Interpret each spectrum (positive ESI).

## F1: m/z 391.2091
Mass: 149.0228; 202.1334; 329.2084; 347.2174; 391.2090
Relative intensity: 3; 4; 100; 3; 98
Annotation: Likely formula C20H32O6 ([M+Na]+, ion C20H32NaO6+). It comes off at 739 s. Collision energy 32.
Annotated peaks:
- 391.2090: precursor
- 329.2084: C19H30NaO3+ (loss of CH2O3)

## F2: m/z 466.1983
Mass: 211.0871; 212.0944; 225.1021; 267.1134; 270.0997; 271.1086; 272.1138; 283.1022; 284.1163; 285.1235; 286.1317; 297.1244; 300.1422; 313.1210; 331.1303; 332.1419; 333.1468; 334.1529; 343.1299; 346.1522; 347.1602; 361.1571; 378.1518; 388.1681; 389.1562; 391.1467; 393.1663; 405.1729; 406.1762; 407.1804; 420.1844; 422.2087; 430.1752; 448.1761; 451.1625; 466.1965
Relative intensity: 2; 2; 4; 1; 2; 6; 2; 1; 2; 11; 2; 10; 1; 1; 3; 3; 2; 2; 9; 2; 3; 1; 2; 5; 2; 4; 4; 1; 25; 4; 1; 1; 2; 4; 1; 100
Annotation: Likely formula C25H27N3O6 ([M+H]+, ion C25H28N3O6+). It comes off at 740 s. Collision energy 32.
Possible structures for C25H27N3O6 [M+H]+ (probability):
- C=CC1=C(C)C(=Cc2[nH]c(C=C3NC(=O)C(C)=C3CCC(=O)O)c(CCC(=O)O)c2C)NC1=O 0.30
- Uroerythrin, C=CC1=C(C)C(=O)N=C1C=c1[nH]c(=Cc2[nH]c(O)c(C)c2CCC(=O)O)c(CCC(=O)O)c1C 0.30
- not listed 0.40
Annotated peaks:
- 466.1965: precursor
- 430.1752: C25H24N3O4+ (loss of 2 H2O)
- 422.2087: C24H28N3O4+ (loss of CO2)
- 406.1762: C23H24N3O4+ (loss of C2H4O2)
- 347.1602: C18H23N2O5+ (loss of C7H5NO)
- 343.1299: C18H19N2O5+ (loss of C7H9NO)
- 332.1419: C22H20O3+•
- 331.1303: C17H19N2O5+ (loss of C8H9NO)
- 297.1244: C17H17N2O3+ (loss of C8H11NO3)
- 285.1235: C16H17N2O3+ (loss of C9H11NO3)
- 271.1086: C15H15N2O3+ (loss of C10H13NO3)
- 267.1134: C16H15N2O2+ (loss of C9H13NO4)
- 225.1021: C14H13N2O+
- 211.0871: C13H11N2O+

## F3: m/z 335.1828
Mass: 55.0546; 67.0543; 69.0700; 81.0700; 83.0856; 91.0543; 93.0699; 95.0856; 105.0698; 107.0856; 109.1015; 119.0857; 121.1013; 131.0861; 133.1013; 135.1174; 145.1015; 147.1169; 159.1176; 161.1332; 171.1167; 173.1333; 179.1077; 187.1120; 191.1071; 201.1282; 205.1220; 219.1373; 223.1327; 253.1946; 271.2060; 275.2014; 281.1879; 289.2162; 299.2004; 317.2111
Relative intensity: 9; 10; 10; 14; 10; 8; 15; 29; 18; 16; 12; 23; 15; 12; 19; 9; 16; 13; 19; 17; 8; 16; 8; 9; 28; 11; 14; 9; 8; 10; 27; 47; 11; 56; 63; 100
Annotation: Tentative composition C17H28NaO5+. The call may need more than this one scan. The spectrum may be mixed. It comes off at 741 s. Collision energy 32.
Possible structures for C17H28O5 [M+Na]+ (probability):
- Arteether, CCOC1OC2OC3(C)CCC4C(C)CCC(C1C)C24OO3 0.06
- C=CCC1(C)C2OC(C)(C)OC2OC1(C)C1COC(C)(C)O1 0.04
- not listed 0.90
Annotated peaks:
- 223.1327: C13H19O3+ (loss of C4H9NaO2)
- 219.1373: C14H19O2+ (loss of C3H9NaO3)
- 205.1220: C13H17O2+ (loss of C4H11NaO3)
- 201.1282: C14H17O+ (loss of C3H11NaO4)
- 191.1071: C12H15O2+ (loss of C5H13NaO3)
- 179.1077: C11H15O2+ (loss of C6H13NaO3)
- 173.1333: C13H17+ (loss of C4H11NaO5)
- 171.1167: C13H15+ (loss of C4H13NaO5)
- 161.1332: C12H17+ (loss of C5H11NaO5)
- 159.1176: C12H15+ (loss of C5H13NaO5)
- 147.1169: C11H15+ (loss of C6H13NaO5)
- 145.1015: C11H13+ (loss of C6H15NaO5)
- 135.1174: C10H15+
- 133.1013: C10H13+
- 131.0861: C10H11+
- 121.1013: C9H13+
- 119.0857: C9H11+
- 109.1015: C8H13+
- 107.0856: C8H11+
- 105.0698: C8H9+
- 95.0856: C7H11+
- 93.0699: C7H9+
- 91.0543: C7H7+
- 83.0856: C6H11+
- 81.0700: C6H9+
- 69.0700: C5H9+
- 67.0543: C5H7+
- 55.0546: C4H7+

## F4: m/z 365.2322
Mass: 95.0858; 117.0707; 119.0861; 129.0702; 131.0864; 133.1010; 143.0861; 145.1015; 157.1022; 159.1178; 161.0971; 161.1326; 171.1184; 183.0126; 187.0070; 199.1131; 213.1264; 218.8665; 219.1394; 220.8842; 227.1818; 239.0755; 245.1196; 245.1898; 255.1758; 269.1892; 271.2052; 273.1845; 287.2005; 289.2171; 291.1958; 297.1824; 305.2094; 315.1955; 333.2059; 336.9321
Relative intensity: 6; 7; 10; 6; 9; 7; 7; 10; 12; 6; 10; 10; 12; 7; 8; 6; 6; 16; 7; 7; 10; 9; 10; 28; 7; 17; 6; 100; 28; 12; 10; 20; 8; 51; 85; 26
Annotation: Likely formula C21H32O5 ([M+H]+, ion C21H33O5+). It comes off at 739 s. Collision energy 32.
Annotated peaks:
- 333.2059: C20H29O4+ (loss of CH4O)
- 315.1955: C20H27O3+ (loss of CH6O2)
- 291.1958: C18H27O3+ (loss of C3H6O2)
- 289.2171: C19H29O2+ (loss of C2H4O3)
- 287.2005: C19H27O2+ (loss of C2H6O3)
- 273.1845: C18H25O2+ (loss of C3H8O3)
- 271.2052: C19H27O+ (loss of C2H6O4)
- 245.1898: C17H25O+ (loss of C4H8O4)
- 161.1326: C12H17+
- 161.0971: C11H13O+
- 159.1178: C12H15+
- 157.1022: C12H13+
- 145.1015: C11H13+
- 143.0861: C11H11+
- 133.1010: C10H13+
- 131.0864: C10H11+
- 129.0702: C10H9+
- 119.0861: C9H11+
- 117.0707: C9H9+
- 95.0858: C7H11+

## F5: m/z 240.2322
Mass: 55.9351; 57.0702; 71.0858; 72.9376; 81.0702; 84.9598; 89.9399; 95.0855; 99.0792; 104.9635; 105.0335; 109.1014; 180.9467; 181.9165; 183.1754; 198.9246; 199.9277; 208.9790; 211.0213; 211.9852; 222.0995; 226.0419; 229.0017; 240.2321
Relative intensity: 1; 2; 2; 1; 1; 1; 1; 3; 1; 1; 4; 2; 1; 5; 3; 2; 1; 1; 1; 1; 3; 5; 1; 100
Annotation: Composition C15H30NO+; not identified further. This scan alone may not settle the call. The spectrum may be mixed. It comes off at 736 s. Collision energy 32.

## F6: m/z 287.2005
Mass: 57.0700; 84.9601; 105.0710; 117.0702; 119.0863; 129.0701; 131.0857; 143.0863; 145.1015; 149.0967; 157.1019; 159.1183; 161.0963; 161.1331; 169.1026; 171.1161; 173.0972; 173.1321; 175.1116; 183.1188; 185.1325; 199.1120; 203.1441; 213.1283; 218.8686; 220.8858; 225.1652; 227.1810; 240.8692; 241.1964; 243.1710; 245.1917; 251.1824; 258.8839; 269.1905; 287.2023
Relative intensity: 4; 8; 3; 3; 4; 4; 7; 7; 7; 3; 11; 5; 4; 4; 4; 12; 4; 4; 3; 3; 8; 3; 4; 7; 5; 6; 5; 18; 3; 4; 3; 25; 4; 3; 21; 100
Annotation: Composition C19H27O2+; not identified further. Possibly formed in the source. It comes off at 739 s. Collision energy 32.
Annotated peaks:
- 287.2023: precursor
- 269.1905: C19H25O+ (loss of H2O)
- 213.1283: C15H17O+ (loss of C4H10O)
- 203.1441: C14H19O+ (loss of C5H8O)
- 199.1120: C14H15O+ (loss of C5H12O)
- 185.1325: C14H17+ (loss of C5H10O2)
- 175.1116: C12H15O+ (loss of C7H12O)
- 173.1321: C13H17+ (loss of C6H10O2)
- 173.0972: C12H13O+ (loss of C7H14O)
- 171.1161: C13H15+ (loss of C6H12O2)
- 161.1331: C12H17+ (loss of C7H10O2)
- 161.0963: C11H13O+ (loss of C8H14O)
- 157.1019: C12H13+ (loss of C7H14O2)
- 149.0967: C10H13O+ (loss of C9H14O)
- 145.1015: C11H13+ (loss of C8H14O2)
- 143.0863: C11H11+ (loss of C8H16O2)
- 131.0857: C10H11+ (loss of C9H16O2)
- 129.0701: C10H9+ (loss of C9H18O2)
- 119.0863: C9H11+ (loss of C10H16O2)
- 117.0702: C9H9+ (loss of C10H18O2)
- 57.0700: C4H9+

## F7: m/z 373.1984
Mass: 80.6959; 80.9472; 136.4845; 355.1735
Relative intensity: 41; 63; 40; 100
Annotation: Tentative composition C20H30NaO5+. Another ion of the same compound would help confirm this. It comes off at 736 s. Collision energy 32.

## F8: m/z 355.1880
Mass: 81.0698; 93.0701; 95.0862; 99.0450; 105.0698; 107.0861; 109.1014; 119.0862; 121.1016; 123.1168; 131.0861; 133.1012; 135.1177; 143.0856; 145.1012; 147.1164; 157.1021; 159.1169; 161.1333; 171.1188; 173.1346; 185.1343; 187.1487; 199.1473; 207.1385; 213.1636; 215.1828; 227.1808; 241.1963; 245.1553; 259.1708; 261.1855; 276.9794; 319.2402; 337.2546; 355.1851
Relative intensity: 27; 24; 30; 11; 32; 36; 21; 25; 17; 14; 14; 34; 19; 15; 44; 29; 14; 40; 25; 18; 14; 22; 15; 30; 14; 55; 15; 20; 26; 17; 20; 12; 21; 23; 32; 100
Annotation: Likely formula C20H28O4 ([M+Na]+, ion C20H28NaO4+). The spectrum may be mixed. It comes off at 741 s. Collision energy 32.
Annotated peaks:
- 355.1851: precursor
- 261.1855: C17H25O2+ (loss of C3H3NaO2)
- 241.1963: C18H25+ (loss of C2H3NaO4)
- 213.1636: C16H21+ (loss of C4H7NaO4)
- 207.1385: C13H19O2+ (loss of C7H9NaO2)
- 187.1487: C14H19+ (loss of C6H9NaO4)
- 161.1333: C12H17+ (loss of C8H11NaO4)
- 159.1169: C12H15+ (loss of C8H13NaO4)
- 157.1021: C12H13+ (loss of C8H15NaO4)
- 147.1164: C11H15+
- 145.1012: C11H13+
- 143.0856: C11H11+
- 135.1177: C10H15+
- 133.1012: C10H13+
- 131.0861: C10H11+
- 123.1168: C9H15+
- 121.1016: C9H13+
- 119.0862: C9H11+
- 109.1014: C8H13+
- 107.0861: C8H11+
- 105.0698: C8H9+
- 99.0450: C5H7O2+
- 95.0862: C7H11+
- 93.0701: C7H9+
- 81.0698: C6H9+

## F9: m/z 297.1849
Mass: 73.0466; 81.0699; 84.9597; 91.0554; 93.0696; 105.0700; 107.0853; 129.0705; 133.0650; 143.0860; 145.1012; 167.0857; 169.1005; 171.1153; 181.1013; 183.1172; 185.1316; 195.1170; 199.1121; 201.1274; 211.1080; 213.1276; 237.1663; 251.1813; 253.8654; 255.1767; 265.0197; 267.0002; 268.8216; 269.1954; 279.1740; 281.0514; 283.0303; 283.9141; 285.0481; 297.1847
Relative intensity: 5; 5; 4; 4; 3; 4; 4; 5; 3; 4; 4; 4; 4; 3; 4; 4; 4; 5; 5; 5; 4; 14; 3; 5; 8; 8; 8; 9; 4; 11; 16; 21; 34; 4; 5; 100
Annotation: Tentative composition C20H25O2+. This scan alone may not settle the call. The spectrum may be mixed. It comes off at 740 s. Collision energy 32.

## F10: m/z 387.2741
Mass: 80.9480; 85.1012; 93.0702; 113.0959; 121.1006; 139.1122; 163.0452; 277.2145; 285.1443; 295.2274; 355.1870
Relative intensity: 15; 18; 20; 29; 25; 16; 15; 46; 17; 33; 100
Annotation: Composition C21H39O6+; not identified further. This scan alone may not settle the call. It comes off at 736 s. Collision energy 32.

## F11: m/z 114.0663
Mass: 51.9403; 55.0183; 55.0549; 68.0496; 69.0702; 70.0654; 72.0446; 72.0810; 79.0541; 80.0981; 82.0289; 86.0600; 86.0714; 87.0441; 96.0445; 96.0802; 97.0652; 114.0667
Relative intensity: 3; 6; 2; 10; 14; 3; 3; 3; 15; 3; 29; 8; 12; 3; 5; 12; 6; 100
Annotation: Composition C4H8N3O+; not identified further. The spectrum may be mixed. It comes off at 738 s. Collision energy 32.

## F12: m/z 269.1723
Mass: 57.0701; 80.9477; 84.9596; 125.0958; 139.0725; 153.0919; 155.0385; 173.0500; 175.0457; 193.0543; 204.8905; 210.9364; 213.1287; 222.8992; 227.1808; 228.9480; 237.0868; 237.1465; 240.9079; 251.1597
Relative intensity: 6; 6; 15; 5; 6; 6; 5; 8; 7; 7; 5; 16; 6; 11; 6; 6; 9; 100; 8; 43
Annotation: Neutral losses: CH4O to 237.1465. By mass alone: 57.0701 C4H9+. No formula scored well. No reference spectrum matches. It comes off at 741 s. Collision energy 32.

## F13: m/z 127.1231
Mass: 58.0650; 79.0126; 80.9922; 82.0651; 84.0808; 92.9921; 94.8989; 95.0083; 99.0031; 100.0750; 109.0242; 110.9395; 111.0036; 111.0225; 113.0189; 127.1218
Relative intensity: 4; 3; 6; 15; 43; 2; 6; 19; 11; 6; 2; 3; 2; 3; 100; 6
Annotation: Tentative composition C7H15N2+. The call may need more than this one scan. Some main peaks are unassigned, so the spectrum may be mixed. The spectrum may be mixed. It comes off at 738 s. Collision energy 32.

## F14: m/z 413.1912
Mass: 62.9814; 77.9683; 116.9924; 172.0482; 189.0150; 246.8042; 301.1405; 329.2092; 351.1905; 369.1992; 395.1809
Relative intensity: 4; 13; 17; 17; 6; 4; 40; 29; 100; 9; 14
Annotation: No formula scored well. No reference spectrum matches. The spectrum may be mixed. It comes off at 740 s. Collision energy 32.

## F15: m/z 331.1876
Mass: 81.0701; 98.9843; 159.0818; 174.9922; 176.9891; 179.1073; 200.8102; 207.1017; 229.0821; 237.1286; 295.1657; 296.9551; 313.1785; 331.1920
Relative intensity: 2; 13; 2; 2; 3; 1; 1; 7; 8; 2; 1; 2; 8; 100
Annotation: Neutral losses: 2 H2O to 295.1657. By mass alone: 81.0701 C6H9+. No formula scored well. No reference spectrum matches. It comes off at 740 s. Collision energy 32.

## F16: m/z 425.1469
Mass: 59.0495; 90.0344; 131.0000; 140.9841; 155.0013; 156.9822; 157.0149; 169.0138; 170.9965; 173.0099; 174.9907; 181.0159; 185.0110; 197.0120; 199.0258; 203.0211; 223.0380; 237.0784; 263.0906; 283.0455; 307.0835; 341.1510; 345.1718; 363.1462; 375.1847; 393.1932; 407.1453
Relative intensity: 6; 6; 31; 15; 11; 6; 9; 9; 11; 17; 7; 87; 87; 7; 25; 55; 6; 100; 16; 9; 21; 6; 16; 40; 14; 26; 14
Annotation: By mass alone: 90.0344 C6H4N+, 59.0495 C3H7O+. No formula scored well. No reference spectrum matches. It comes off at 739 s. Collision energy 32.

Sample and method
Species: Homo sapiens
Instrument: Thermo Q Exactive HF-X Orbitrap
Study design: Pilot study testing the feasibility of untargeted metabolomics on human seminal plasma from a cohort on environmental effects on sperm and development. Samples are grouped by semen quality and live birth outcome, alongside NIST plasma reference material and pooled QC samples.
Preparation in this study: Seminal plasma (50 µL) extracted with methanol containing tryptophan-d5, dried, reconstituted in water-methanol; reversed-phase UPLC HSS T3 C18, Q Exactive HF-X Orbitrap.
Material: seminal plasma
Birth outcome: Live birth
Clinical group: low semen quality
Sample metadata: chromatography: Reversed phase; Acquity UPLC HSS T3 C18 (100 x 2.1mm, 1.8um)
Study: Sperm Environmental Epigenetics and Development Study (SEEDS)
